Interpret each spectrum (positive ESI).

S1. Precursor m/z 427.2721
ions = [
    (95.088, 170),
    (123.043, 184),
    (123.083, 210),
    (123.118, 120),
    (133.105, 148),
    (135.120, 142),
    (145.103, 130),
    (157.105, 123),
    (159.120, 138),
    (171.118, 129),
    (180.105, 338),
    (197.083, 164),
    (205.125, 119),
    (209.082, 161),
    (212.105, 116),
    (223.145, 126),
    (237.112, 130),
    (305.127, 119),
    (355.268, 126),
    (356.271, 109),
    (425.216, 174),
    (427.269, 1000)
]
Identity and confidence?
Fragments with one fitting formula: 171.118 C13H15+, 145.103 C11H13+, 123.118 C9H15+. It comes off at 309 s.

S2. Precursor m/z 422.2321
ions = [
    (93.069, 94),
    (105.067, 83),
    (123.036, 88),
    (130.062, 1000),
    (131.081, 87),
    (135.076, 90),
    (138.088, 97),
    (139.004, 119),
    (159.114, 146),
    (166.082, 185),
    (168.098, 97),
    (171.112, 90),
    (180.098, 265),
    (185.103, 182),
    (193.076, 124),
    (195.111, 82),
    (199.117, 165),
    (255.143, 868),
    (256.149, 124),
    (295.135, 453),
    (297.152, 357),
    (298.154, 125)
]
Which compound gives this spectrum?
Unknown. It comes off at 331 s.

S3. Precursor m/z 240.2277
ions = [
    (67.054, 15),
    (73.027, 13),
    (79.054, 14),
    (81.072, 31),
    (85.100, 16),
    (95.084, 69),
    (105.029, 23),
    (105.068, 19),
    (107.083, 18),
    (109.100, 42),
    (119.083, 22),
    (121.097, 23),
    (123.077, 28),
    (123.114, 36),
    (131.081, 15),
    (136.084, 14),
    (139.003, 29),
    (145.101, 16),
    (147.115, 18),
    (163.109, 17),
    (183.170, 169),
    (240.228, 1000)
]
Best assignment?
No annotation. It comes off at 341 s.

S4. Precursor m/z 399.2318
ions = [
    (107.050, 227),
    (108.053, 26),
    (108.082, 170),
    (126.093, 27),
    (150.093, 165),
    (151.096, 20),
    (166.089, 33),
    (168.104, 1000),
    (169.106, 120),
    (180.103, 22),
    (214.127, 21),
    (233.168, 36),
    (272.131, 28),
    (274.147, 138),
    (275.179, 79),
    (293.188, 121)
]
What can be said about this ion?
C23H31N2O4+; most likely C23H30N2O4 as [M+H]+. No structure assigned. It comes off at 302 s.
Peak assignments: 293.188: C16H25N2O3+ loss of C7H6O; 275.179: C21H23+ loss of C2H8N2O4; 274.147: C16H20NO3+ loss of C7H11NO; 168.104: C9H14NO2+; 150.093: C9H12NO+; 108.082: C7H10N+; 107.050: C7H7O+

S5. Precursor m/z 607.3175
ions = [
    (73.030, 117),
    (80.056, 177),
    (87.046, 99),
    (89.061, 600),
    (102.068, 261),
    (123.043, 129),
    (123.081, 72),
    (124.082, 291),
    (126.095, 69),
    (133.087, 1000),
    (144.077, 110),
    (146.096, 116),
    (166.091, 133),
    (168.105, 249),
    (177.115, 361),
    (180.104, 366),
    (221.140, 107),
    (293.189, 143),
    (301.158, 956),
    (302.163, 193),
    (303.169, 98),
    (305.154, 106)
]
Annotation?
Best ion formula, uncertain: C33H43N4O7+. This scan alone may not settle the call. It comes off at 322 s.
Peak assignments: 305.154: C21H21O2+; 144.077: C5H10N3O2+; 73.030: C3H5O2+

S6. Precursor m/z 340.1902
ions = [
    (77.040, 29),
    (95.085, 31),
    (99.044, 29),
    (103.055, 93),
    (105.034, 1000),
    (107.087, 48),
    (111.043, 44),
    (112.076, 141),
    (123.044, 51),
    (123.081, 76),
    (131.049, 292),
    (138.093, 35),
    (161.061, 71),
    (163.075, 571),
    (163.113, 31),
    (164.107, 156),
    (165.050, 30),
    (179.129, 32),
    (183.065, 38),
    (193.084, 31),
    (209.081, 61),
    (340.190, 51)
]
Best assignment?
Best ion formula, uncertain: C21H26NO3+. Class: Benzodioxoles. This scan alone may not settle the call. It comes off at 419 s.
Peak assignments: 340.190: C21H26NO3+ precursor; 164.107: C10H14NO+ loss of C11H12O2; 163.075: C10H11O2+ loss of C11H15NO; 161.061: C10H9O2+ loss of C11H17NO; 131.049: C9H7O+; 112.076: C6H10NO+; 107.087: C8H11+; 105.034: C7H5O+; 103.055: C8H7+

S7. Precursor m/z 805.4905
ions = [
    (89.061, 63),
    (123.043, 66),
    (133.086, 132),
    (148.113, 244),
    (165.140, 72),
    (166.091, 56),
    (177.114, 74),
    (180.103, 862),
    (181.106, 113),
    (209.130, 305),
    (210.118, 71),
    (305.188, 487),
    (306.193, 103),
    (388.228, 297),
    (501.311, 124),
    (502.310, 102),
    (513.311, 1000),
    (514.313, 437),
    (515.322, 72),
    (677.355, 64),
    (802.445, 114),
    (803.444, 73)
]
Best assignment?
Fragments with one fitting formula: 165.140 C10H17N2+, 148.113 C10H14N+. It comes off at 323 s.

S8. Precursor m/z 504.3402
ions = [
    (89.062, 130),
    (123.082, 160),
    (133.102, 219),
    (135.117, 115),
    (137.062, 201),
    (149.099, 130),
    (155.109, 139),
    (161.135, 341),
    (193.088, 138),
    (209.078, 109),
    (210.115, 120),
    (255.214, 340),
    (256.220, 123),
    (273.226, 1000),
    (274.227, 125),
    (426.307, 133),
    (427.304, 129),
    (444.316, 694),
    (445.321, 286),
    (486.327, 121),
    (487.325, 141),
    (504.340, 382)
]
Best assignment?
Fragments with one fitting formula: 135.117 C10H15+, 133.102 C10H13+. It comes off at 320 s.

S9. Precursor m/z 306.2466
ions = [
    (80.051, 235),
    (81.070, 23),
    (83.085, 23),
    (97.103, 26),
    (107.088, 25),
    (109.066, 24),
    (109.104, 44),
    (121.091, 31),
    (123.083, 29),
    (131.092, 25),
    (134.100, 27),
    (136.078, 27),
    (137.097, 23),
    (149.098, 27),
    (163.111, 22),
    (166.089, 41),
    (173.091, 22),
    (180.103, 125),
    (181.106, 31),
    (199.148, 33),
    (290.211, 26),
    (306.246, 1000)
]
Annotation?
Fragments with one fitting formula: 81.070 C6H9+. It comes off at 311 s.

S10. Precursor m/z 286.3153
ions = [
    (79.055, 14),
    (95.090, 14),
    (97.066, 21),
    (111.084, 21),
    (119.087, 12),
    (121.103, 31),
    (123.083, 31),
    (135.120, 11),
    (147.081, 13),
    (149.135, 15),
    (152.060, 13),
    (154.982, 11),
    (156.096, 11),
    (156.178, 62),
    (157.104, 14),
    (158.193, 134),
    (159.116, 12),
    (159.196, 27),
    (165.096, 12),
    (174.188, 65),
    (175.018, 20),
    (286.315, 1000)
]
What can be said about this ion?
Fragments with one fitting formula: 79.055 C6H7+. It comes off at 317 s.

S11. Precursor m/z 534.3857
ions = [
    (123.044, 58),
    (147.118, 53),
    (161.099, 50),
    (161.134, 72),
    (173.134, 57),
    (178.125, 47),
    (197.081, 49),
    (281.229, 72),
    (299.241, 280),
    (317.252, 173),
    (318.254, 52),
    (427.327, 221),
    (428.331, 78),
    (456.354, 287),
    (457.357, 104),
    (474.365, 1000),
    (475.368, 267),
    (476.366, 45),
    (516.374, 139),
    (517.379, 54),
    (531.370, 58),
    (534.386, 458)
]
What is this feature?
Neutral losses: C2H4O2 to 474.365. Fragments with one fitting formula: 173.134 C13H17+, 161.134 C12H17+, 147.118 C11H15+. Candidate ion formulas, none certain: C28H56NO6S+ 0.20. It comes off at 312 s.

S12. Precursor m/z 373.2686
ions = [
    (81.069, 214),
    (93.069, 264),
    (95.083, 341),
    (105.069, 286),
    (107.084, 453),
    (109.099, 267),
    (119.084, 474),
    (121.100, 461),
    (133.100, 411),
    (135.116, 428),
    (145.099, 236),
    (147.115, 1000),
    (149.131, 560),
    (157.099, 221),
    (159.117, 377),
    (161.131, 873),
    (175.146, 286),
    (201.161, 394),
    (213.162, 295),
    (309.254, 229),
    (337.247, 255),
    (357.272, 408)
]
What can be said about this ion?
Neutral losses: 2 H2O to 337.247, CH2O2 + H2O to 309.254. Fragments with one fitting formula: 159.117 C12H15+. It comes off at 357 s.

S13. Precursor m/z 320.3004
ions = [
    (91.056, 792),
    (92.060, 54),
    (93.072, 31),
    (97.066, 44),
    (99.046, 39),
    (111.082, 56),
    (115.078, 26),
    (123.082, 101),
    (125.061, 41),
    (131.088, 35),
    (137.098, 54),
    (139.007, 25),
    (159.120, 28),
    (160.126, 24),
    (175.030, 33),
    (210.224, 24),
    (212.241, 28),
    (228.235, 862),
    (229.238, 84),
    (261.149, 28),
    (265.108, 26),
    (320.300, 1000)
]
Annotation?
Fragments with one fitting formula: 111.082 C7H11O+, 97.066 C6H9O+, 91.056 C7H7+. Commonly read as 91.056 (benzyl or tropylium), though other structures fit. It comes off at 313 s.

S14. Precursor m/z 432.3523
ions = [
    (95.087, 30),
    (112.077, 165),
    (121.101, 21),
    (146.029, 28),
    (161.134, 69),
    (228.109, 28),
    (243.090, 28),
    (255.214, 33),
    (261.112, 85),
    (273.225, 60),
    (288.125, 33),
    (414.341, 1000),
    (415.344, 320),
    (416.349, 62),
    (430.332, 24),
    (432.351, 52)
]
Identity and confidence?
Neutral losses: H2O to 414.341. Fragments with one fitting formula: 112.077 C6H10NO+. It comes off at 304 s.

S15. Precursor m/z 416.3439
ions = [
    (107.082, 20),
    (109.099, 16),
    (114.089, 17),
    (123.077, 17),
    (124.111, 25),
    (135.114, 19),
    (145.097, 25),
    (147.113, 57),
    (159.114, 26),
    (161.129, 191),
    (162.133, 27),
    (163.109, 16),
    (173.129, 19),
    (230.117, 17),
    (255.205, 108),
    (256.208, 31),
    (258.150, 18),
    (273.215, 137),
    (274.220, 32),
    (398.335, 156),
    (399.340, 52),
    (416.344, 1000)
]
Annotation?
Neutral losses: H2O to 398.335. Fragments with one fitting formula: 147.113 C6H15N2O2+, 145.097 C6H13N2O2+. It comes off at 334 s.

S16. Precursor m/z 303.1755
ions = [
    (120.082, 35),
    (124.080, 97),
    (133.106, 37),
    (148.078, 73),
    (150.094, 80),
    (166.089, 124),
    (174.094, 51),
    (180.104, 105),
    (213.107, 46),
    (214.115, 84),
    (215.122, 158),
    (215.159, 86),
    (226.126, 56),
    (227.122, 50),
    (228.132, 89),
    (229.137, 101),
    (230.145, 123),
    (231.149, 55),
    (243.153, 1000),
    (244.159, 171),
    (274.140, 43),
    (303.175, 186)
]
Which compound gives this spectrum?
Candidate ion formulas, none certain: C14H27N2O3S+ 0.48. It comes off at 317 s.

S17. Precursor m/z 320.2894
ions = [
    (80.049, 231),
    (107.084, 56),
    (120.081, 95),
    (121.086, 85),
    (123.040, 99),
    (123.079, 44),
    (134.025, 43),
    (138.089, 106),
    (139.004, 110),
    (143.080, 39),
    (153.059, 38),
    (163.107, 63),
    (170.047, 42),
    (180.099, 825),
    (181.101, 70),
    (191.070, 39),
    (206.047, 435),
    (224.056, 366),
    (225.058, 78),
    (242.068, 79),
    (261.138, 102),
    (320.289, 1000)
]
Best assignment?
Fragments with one fitting formula: 121.086 C5H13O3+, 120.081 C8H10N+. It comes off at 351 s.

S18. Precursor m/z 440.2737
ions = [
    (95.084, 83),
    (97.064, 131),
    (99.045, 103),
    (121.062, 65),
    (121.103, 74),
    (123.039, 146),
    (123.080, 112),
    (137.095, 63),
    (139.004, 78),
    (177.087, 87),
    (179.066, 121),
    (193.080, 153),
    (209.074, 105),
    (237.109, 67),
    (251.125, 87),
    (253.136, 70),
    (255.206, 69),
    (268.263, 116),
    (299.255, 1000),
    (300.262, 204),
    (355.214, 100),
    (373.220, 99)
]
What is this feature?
Neutral losses: C2H8NO4P to 299.255. Fragments with one fitting formula: 121.103 C9H13+, 99.045 C5H7O2+. It comes off at 393 s.

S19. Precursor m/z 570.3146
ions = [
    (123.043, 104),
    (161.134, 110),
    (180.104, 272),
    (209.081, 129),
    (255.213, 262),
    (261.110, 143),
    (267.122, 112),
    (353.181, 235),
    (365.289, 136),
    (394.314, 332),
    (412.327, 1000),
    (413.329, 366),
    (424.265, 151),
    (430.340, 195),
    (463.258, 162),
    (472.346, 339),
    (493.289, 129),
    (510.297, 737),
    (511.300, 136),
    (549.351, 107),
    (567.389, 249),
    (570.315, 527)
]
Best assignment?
C29H48NO8S+; most likely C29H47NO8S as [M+H]+. No structure assigned. This scan alone may not settle the call. It comes off at 301 s.
Peak assignments: 570.315: C29H48NO8S+ precursor; 493.289: C27H43NO5S+•; 472.346: C29H46NO4+ loss of H2O4S; 463.258: C25H37NO7+•; 353.181: C19H29O4S+; 209.081: C11H13O4+; 180.104: C10H14NO2+; 161.134: C12H17+

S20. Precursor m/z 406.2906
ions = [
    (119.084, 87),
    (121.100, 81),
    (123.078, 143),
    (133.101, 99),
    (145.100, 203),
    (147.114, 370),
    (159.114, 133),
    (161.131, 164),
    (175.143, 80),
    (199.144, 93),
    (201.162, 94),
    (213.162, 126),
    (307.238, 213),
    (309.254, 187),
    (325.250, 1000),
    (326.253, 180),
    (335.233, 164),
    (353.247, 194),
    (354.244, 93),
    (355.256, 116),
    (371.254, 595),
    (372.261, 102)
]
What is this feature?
Neutral losses: H2O + NH3 to 371.254. Fragments with one fitting formula: 133.101 C10H13+. It comes off at 372 s.

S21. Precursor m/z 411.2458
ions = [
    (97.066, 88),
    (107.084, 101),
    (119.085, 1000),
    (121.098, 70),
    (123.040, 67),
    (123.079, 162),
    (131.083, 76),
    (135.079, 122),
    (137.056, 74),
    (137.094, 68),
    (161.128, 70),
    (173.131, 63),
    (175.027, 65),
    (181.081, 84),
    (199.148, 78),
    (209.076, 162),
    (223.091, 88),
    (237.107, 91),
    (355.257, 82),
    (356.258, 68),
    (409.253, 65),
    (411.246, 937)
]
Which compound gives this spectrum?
Fragments with one fitting formula: 97.066 C6H9O+. It comes off at 374 s.

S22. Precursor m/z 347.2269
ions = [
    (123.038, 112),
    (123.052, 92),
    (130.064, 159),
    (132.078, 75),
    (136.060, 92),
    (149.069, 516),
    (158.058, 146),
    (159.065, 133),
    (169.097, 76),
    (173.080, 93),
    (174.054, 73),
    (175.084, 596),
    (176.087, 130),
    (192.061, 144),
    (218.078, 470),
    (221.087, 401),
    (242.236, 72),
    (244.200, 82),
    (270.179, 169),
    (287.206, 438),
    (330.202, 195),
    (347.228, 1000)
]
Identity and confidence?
Neutral losses: NH3 to 330.202, C2H4O2 to 287.206. It comes off at 347 s.

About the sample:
Sample origin: Homo sapiens
Instrument: maXis
Run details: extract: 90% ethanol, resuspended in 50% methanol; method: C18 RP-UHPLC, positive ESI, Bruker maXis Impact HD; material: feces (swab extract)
Title: feeding study
Repository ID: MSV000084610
